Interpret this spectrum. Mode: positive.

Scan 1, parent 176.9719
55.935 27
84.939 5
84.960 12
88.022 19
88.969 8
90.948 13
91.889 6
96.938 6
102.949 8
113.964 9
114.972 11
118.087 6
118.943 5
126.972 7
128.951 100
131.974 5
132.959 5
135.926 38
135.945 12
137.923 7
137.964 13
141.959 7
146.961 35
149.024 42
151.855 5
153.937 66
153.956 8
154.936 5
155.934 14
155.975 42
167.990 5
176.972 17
Reads as inorganic or metal-containing ion. Confidence 0.80. Retention time: 503 s.

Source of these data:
Species: Homo sapiens
MS platform: Q Exactive
Study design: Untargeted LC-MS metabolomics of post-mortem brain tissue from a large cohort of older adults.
Material: brain tissue
Dataset: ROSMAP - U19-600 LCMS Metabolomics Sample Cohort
Keywords: brain
